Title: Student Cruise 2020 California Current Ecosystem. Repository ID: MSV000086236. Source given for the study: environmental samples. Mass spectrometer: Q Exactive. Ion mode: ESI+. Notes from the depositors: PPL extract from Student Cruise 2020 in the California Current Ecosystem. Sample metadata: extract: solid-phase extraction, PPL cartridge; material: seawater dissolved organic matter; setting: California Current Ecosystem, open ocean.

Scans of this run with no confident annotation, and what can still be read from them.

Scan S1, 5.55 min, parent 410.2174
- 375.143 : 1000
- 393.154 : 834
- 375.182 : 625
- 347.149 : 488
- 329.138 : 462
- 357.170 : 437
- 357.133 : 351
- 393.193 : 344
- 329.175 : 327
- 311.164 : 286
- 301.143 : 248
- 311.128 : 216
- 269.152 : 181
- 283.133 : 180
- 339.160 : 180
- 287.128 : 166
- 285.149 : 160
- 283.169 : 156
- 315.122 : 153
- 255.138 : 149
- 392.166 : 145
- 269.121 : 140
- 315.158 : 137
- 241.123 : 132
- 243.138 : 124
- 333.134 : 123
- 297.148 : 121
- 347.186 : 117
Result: C21H32NO7+; most likely C21H28O7 as [M+NH4]+. No structure assigned.

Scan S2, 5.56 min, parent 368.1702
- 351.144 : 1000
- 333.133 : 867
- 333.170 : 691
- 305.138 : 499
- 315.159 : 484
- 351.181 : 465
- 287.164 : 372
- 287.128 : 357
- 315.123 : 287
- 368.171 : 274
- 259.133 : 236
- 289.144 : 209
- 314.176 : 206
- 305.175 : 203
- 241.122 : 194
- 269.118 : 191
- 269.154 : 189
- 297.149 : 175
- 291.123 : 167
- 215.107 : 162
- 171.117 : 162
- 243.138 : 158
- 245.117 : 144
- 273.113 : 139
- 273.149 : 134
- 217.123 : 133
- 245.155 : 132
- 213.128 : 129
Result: C18H26NO7+; most likely C18H22O7 as [M+NH4]+. No structure assigned. Estimated probability 0.97.
Peak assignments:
m/z 368.171 C18H26NO7+ precursor
m/z 333.133 C18H21O6+
m/z 315.123 C18H19O5+
m/z 305.138 C17H21O5+
m/z 291.123 C16H19O5+
m/z 289.144 C17H21O4+
m/z 287.128 C17H19O4+
m/z 273.149 C17H21O3+
m/z 273.113 C16H17O4+
m/z 269.118 C17H17O3+
m/z 259.133 C16H19O3+
m/z 245.155 C16H21O2+
m/z 243.138 C16H19O2+
m/z 217.123 C14H17O2+
m/z 215.107 C14H15O2+
m/z 213.128 C15H17O+
m/z 171.117 C13H15+

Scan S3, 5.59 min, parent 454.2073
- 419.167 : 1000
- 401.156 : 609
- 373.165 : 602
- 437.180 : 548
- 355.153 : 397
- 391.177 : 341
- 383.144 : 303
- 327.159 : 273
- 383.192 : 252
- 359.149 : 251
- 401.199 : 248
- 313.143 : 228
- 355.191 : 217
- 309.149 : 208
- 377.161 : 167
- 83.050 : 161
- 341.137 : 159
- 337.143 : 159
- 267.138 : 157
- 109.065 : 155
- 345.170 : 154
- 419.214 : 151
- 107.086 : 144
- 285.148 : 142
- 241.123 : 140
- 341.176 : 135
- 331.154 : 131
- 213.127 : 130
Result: C22H32NO9+; most likely C22H28O9 as [M+NH4]+. No structure assigned.

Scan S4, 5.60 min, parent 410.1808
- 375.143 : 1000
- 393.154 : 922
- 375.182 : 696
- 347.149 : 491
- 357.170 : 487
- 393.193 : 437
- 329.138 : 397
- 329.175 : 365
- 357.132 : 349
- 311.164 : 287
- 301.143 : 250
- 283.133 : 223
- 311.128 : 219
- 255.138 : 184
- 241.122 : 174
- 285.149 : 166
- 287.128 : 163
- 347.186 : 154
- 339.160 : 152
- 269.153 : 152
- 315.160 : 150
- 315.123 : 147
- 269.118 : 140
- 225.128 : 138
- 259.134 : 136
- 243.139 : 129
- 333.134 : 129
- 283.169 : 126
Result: C20H28NO8+; most likely C20H24O8 as [M+NH4]+. No structure assigned.

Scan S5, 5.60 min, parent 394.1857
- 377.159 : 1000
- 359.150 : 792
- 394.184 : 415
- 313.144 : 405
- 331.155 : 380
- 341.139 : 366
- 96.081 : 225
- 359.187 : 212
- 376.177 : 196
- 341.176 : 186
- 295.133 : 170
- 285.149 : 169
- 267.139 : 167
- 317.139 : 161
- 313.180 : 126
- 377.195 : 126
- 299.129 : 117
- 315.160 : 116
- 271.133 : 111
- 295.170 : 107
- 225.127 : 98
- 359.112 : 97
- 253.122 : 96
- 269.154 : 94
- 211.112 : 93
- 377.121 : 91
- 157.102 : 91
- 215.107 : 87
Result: Ion formula C20H28NO7+; adduct and structure open. Estimated probability 1.00.
Peak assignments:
m/z 394.184 C20H28NO7+ precursor
m/z 376.177 C20H26NO6+
m/z 359.150 C20H23O6+
m/z 341.139 C20H21O5+
m/z 331.155 C19H23O5+
m/z 317.139 C18H21O5+
m/z 315.160 C19H23O4+
m/z 313.144 C19H21O4+
m/z 299.129 C18H19O4+
m/z 295.133 C19H19O3+
m/z 285.149 C18H21O3+
m/z 271.133 C17H19O3+
m/z 269.154 C18H21O2+
m/z 267.139 C18H19O2+
m/z 225.127 C16H17O+
m/z 215.107 C14H15O2+
m/z 211.112 C15H15O+
m/z 157.102 C12H13+

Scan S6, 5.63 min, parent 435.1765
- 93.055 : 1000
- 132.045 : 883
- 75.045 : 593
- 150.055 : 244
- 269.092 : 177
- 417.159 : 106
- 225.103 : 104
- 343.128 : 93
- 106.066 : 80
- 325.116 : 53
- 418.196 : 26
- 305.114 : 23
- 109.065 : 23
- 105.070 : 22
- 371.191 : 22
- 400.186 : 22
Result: C21H27N2O8+; most likely C21H26N2O8 as [M+H]+. No structure assigned. Class: Benzene and substituted derivatives. Estimated probability 0.86.
Possible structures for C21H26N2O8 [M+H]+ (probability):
0.20 O=C(Nc1ccc(Cc2ccc(NC(=O)OCC(O)CO)cc2)cc1)OCC(O)CO (in silico)
0.03 O=C(Nc1ccc(Cc2ccc(NC(=O)OC(CO)CO)cc2)cc1)OC(CO)CO
0.77 not listed
Peak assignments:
m/z 269.092 C15H13N2O3+
m/z 225.103 C14H13N2O+
m/z 150.055 C8H8NO2+
m/z 132.045 C8H6NO+
m/z 106.066 C7H8N+
m/z 93.055 C3H9O3+
m/z 75.045 C3H7O2+

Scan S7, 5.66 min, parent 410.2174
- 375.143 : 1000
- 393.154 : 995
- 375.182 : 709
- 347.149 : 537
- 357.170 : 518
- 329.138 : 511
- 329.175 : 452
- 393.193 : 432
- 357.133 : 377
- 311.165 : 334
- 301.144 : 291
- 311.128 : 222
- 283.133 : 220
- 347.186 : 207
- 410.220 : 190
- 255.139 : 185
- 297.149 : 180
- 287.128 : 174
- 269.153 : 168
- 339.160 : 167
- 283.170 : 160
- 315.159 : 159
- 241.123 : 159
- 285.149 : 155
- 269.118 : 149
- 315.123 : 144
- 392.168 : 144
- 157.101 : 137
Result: C21H32NO7+; most likely C21H28O7 as [M+NH4]+. No structure assigned. Estimated probability 0.96.
Peak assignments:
m/z 410.220 C21H32NO7+ precursor
m/z 393.193 C21H29O7+
m/z 375.182 C21H27O6+
m/z 357.170 C21H25O5+
m/z 347.186 C20H27O5+
m/z 347.149 C19H23O6+
m/z 339.160 C21H23O4+
m/z 329.175 C20H25O4+
m/z 329.138 C19H21O5+
m/z 315.159 C19H23O4+
m/z 315.123 C18H19O5+
m/z 311.165 C20H23O3+
m/z 311.128 C19H19O4+
m/z 301.144 C18H21O4+
m/z 297.149 C19H21O3+
m/z 285.149 C18H21O3+
m/z 283.170 C19H23O2+
m/z 283.133 C18H19O3+
m/z 157.101 C12H13+

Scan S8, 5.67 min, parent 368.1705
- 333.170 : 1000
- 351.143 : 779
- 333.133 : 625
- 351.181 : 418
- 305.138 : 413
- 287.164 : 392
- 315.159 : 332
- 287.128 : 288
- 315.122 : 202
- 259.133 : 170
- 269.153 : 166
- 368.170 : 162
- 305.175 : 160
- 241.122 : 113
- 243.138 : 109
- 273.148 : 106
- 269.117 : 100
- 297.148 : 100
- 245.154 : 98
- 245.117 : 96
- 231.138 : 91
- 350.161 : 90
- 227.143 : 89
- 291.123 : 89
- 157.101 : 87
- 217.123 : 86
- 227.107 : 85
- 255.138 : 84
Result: C18H26NO7+; most likely C18H22O7 as [M+NH4]+. No structure assigned.

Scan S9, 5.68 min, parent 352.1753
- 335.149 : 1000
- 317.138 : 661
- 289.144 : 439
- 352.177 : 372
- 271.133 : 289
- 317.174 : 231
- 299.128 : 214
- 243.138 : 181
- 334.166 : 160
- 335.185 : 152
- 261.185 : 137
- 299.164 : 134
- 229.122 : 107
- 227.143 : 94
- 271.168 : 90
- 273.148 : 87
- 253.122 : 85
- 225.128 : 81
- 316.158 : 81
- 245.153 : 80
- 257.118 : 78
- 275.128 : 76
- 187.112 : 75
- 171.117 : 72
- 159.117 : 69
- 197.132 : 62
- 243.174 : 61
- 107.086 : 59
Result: C18H26NO6+; most likely C18H22O6 as [M+NH4]+. No structure assigned.

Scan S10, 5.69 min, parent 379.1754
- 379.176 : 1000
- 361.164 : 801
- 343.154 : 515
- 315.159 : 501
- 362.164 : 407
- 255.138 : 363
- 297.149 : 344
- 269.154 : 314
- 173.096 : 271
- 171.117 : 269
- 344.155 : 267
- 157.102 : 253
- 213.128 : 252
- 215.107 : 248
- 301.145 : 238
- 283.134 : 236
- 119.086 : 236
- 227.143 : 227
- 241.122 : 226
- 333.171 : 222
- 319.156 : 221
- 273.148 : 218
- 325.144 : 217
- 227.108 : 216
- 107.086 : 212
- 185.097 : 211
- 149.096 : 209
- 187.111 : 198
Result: C20H27O7+; most likely C20H26O7 as [M+H]+. No structure assigned. Estimated probability 0.93.
Peak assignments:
m/z 379.176 C20H27O7+ precursor
m/z 343.154 C20H23O5+
m/z 333.171 C19H25O5+
m/z 325.144 C20H21O4+
m/z 319.156 C18H23O5+
m/z 315.159 C19H23O4+
m/z 301.145 C18H21O4+
m/z 283.134 C18H19O3+
m/z 269.154 C18H21O2+
m/z 255.138 C17H19O2+
m/z 241.122 C16H17O2+
m/z 227.143 C16H19O+
m/z 227.108 C15H15O2+
m/z 215.107 C14H15O2+
m/z 213.128 C15H17O+
m/z 185.097 C13H13O+
m/z 173.096 C12H13O+
m/z 171.117 C13H15+
m/z 157.102 C12H13+
m/z 149.096 C10H13O+
m/z 119.086 C9H11+
m/z 107.086 C8H11+

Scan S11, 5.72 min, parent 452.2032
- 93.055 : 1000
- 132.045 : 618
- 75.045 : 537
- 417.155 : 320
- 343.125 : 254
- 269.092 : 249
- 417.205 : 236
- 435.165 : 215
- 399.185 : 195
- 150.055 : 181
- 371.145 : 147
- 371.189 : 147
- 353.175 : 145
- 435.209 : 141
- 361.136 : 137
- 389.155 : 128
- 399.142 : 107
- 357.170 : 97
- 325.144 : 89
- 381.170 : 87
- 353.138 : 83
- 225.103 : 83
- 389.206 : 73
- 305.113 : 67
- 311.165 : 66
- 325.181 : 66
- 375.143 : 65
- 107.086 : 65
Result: C21H30N3O8+; most likely C21H26N2O8 as [M+NH4]+. No structure assigned. Class: Benzene and substituted derivatives. This scan alone may not settle the call. Estimated probability 0.80.
Possible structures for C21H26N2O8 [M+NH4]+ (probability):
0.15 O=C(Nc1ccc(Cc2ccc(NC(=O)OCC(O)CO)cc2)cc1)OCC(O)CO (in silico)
0.04 O=C(Nc1ccc(Cc2ccc(NC(=O)OC(CO)CO)cc2)cc1)OC(CO)CO
0.81 not listed
Peak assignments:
m/z 371.145 C16H23N2O8+
m/z 353.175 C20H23N3O3+•
m/z 325.144 C20H21O4+
m/z 311.165 C20H23O3+
m/z 225.103 C14H13N2O+
m/z 150.055 C8H8NO2+
m/z 132.045 C8H6NO+
m/z 107.086 C8H11+
m/z 93.055 C3H9O3+
m/z 75.045 C3H7O2+

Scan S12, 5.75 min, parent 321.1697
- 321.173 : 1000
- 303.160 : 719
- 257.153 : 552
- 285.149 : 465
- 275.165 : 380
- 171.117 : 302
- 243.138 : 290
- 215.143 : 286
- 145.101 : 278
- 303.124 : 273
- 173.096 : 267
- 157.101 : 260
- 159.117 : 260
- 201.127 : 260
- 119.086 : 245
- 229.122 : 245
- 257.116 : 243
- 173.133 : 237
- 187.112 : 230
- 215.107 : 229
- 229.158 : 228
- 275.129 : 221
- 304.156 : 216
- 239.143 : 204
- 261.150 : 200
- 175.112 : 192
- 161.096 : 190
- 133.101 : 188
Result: C18H25O5+; most likely C18H24O5 as [M+H]+. No structure assigned. Estimated probability 0.88.
Peak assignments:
m/z 321.173 C18H25O5+ precursor
m/z 303.160 C18H23O4+
m/z 285.149 C18H21O3+
m/z 275.165 C17H23O3+
m/z 275.129 C16H19O4+
m/z 261.150 C16H21O3+
m/z 229.122 C15H17O2+
m/z 215.107 C14H15O2+
m/z 201.127 C14H17O+
m/z 187.112 C13H15O+
m/z 175.112 C12H15O+
m/z 173.133 C13H17+
m/z 173.096 C12H13O+
m/z 171.117 C13H15+
m/z 161.096 C11H13O+
m/z 159.117 C12H15+
m/z 157.101 C12H13+
m/z 145.101 C11H13+
m/z 133.101 C10H13+
m/z 119.086 C9H11+

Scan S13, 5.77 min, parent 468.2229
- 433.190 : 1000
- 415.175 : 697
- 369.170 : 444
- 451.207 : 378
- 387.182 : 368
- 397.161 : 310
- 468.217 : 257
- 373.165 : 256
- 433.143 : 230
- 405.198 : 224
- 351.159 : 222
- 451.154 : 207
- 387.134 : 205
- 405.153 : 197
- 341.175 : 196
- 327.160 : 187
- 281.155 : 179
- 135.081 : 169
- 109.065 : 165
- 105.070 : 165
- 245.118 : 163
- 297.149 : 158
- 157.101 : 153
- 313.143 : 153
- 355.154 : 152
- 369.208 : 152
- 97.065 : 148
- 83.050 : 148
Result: C23H34NO9+; most likely C23H30O9 as [M+NH4]+. No structure assigned. Estimated probability 0.91.
Peak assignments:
m/z 387.182 C22H27O6+
m/z 373.165 C21H25O6+
m/z 369.170 C22H25O5+
m/z 355.154 C21H23O5+
m/z 351.159 C22H23O4+
m/z 341.175 C21H25O4+
m/z 327.160 C20H23O4+
m/z 245.118 C15H17O3+
m/z 157.101 C12H13+
m/z 135.081 C9H11O+
m/z 109.065 C7H9O+
m/z 105.070 C8H9+
m/z 97.065 C6H9O+
m/z 83.050 C5H7O+

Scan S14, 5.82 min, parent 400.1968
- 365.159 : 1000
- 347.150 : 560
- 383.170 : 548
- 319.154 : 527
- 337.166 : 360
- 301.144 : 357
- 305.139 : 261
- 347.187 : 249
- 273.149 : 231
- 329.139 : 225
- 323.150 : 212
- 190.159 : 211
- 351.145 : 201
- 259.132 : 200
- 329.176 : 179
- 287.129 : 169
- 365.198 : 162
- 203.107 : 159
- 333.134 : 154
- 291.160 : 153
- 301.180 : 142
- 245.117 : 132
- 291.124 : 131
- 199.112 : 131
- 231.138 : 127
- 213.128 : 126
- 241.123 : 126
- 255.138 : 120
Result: Ion formula C19H30NO8+; adduct and structure open. Estimated probability 1.00.
Peak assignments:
m/z 383.170 C19H27O8+
m/z 351.145 C18H23O7+
m/z 347.150 C19H23O6+
m/z 337.166 C18H25O6+
m/z 333.134 C18H21O6+
m/z 329.139 C19H21O5+
m/z 323.150 C17H23O6+
m/z 319.154 C18H23O5+
m/z 305.139 C17H21O5+
m/z 301.144 C18H21O4+
m/z 291.160 C17H23O4+
m/z 291.124 C16H19O5+
m/z 287.129 C17H19O4+
m/z 273.149 C17H21O3+
m/z 255.138 C17H19O2+
m/z 241.123 C16H17O2+
m/z 231.138 C15H19O2+
m/z 213.128 C15H17O+
m/z 203.107 C13H15O2+
m/z 199.112 C14H15O+
m/z 190.159 C13H20N+

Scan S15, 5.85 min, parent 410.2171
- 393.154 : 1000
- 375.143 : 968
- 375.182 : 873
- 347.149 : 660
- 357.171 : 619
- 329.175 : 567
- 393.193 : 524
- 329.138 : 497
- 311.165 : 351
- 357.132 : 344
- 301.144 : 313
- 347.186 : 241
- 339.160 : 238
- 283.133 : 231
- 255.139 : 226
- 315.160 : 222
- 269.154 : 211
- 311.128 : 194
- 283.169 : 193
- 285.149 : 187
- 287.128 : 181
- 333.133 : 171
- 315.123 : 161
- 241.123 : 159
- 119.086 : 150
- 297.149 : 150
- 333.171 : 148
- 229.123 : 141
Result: C21H32NO7+; most likely C21H28O7 as [M+NH4]+. No structure assigned. Estimated probability 0.97.
Peak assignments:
m/z 393.193 C21H29O7+
m/z 375.182 C21H27O6+
m/z 357.171 C21H25O5+
m/z 347.186 C20H27O5+
m/z 347.149 C19H23O6+
m/z 339.160 C21H23O4+
m/z 333.171 C19H25O5+
m/z 333.133 C18H21O6+
m/z 329.175 C20H25O4+
m/z 315.160 C19H23O4+
m/z 315.123 C18H19O5+
m/z 311.165 C20H23O3+
m/z 311.128 C19H19O4+
m/z 301.144 C18H21O4+
m/z 297.149 C19H21O3+
m/z 285.149 C18H21O3+
m/z 283.169 C19H23O2+
m/z 283.133 C18H19O3+
m/z 269.154 C18H21O2+
m/z 229.123 C15H17O2+
m/z 119.086 C9H11+

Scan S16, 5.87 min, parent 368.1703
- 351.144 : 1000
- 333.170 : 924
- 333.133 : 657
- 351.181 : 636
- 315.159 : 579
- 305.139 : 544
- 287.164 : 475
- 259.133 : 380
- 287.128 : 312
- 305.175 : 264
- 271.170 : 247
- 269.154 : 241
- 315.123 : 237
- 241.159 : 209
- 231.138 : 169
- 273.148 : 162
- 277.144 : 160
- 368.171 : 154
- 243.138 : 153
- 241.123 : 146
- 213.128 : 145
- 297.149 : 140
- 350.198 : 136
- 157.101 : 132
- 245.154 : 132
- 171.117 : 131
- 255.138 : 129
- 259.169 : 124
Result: C18H26NO7+; most likely C18H22O7 as [M+NH4]+. No structure assigned.

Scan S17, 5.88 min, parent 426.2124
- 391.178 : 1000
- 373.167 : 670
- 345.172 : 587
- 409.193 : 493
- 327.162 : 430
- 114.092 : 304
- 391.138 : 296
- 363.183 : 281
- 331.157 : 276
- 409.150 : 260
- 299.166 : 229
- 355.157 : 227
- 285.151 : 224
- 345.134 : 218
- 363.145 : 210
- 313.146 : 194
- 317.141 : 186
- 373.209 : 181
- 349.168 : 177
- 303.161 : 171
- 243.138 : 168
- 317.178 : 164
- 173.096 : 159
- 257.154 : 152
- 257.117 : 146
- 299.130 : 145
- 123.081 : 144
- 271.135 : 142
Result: Ion formula C21H32NO8+; adduct and structure open.

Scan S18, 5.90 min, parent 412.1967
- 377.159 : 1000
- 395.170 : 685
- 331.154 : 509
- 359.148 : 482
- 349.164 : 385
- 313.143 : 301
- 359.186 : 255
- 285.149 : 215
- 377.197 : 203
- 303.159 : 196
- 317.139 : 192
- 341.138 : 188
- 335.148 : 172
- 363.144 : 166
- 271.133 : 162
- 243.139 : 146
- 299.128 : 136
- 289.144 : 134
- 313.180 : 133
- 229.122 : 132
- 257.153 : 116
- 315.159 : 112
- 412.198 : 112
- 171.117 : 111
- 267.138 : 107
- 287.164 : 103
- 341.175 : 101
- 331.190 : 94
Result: C20H30NO8+; most likely C20H26O8 as [M+NH4]+. No structure assigned.

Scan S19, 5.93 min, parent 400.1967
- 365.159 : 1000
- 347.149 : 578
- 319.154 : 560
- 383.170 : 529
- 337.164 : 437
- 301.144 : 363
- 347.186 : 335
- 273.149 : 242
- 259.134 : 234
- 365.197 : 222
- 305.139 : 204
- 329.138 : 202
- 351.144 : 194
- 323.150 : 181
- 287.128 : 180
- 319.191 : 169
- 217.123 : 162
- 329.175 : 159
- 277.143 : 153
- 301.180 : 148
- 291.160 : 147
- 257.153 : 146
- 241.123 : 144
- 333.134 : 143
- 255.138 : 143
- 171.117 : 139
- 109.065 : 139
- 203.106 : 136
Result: C19H30NO8+; most likely C19H26O8 as [M+NH4]+. No structure assigned. Estimated probability 0.95.
Peak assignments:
m/z 383.170 C19H27O8+
m/z 333.134 C18H21O6+
m/z 323.150 C17H23O6+
m/z 319.154 C18H23O5+
m/z 305.139 C17H21O5+
m/z 301.144 C18H21O4+
m/z 291.160 C17H23O4+
m/z 287.128 C17H19O4+
m/z 273.149 C17H21O3+
m/z 259.134 C16H19O3+
m/z 241.123 C16H17O2+
m/z 217.123 C14H17O2+
m/z 171.117 C13H15+
m/z 109.065 C7H9O+
